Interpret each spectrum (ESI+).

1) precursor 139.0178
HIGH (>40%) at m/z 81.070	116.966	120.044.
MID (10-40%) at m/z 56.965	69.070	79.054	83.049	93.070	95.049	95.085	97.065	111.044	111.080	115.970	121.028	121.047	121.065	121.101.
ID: No confident formula. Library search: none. RT = 2.8 min

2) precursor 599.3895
HIGH (>40%) at m/z 184.169 [C11H22NO+]	216.123 [C10H18NO4+]	298.201 [C16H28NO4+]	599.389 [C31H55N2O9+ (precursor)].
MID (10-40%) at m/z 84.081 [C5H10N+]	123.117 [C9H15+]	385.269 [C20H37N2O5+].
LOW (<10%) at m/z 81.070 [C6H9+]	102.091 [C5H12NO+]	115.039 [C5H7O3+]	159.065 [C7H11O4+]	166.159 [C11H20N+]	202.107 [C9H16NO4+]	242.138 [C12H20NO4+]	285.180 [C14H25N2O4+]	299.204	302.194	499.300 [C25H43N2O8+].
ID: Ion formula probably C31H55N2O9+. RT = 2.7 min

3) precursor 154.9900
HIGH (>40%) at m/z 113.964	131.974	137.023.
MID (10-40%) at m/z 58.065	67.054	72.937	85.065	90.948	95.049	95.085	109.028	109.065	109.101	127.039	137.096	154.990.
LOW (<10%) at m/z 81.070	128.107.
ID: Reads as iron adduct ion (FeC4H7N2O+). RT = 3.1 min

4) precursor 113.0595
HIGH (>40%) at m/z 69.033 [C4H5O+ (loss of C2H4O)]	113.059 [C6H9O2+ (precursor)].
LOW (<10%) at m/z 67.054 [C5H7+ (loss of CH2O2)]	68.049	69.070 [C5H9+ (loss of CO2)]	70.029	71.049 [C4H7O+ (loss of C2H2O)]	72.937	79.054	85.065 [C5H9O+ (loss of CO)]	90.948	95.049 [C6H7O+ (loss of H2O)]	96.008	96.081.
ID: [M+H-H2O]+ of C6H10O3; best candidate, uncertain: (Hydroxyethyl)methacrylate, C=C(C)C(=O)OCCO. RT = 2.9 min.
Structure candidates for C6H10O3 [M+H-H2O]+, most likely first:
- (Hydroxyethyl)methacrylate, C=C(C)C(=O)OCCO, p=0.66
- none of these, p=0.34

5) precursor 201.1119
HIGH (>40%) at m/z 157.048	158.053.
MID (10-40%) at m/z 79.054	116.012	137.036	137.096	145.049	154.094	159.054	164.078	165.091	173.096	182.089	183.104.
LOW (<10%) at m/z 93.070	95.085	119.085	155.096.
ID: Likely formula C10H16O4 ([M+H]+, ion C10H17O4+). RT = 2.9 min

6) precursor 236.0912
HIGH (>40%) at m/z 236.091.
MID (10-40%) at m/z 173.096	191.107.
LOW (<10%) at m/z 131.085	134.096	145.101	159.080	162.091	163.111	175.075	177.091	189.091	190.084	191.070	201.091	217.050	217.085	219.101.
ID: The ion is C12H14NO4+. This scan alone may not settle the call. RT = 2.9 min

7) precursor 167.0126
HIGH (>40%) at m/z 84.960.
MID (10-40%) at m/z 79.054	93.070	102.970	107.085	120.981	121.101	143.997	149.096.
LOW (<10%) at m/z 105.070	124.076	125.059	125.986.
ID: Reads as calcium adduct ion (CaC5H7N2O2+). This scan alone may not settle the call. RT = 2.8 min

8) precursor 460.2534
HIGH (>40%) at m/z 216.123 [C10H18NO4+].
MID (10-40%) at m/z 123.117 [C9H15+]	159.065 [C7H11O4+]	246.133 [C11H20NO5+]	460.253 [C22H38NO9+ (precursor)].
LOW (<10%) at m/z 81.070 [C6H9+]	84.081 [C5H10N+]	99.044 [C5H7O2+]	101.023 [C4H5O3+]	102.091 [C5H12NO+]	115.039 [C5H7O3+]	145.049 [C6H9O4+]	176.091 [C7H14NO4+]	189.076 [C8H13O5+]	217.126.
ID: Ion formula probably C22H38NO9+. RT = 3.0 min

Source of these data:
Organism or sample type: Alternaria
MS platform: Q Exactive
Preparation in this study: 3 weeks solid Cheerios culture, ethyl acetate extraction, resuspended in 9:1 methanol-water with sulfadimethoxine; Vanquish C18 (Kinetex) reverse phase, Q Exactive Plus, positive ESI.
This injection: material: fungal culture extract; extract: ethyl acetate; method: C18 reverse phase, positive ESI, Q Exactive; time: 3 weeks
Project: Chemical and Genetic Fungal Diversity
Keywords: LCMS, ALTERNARIA
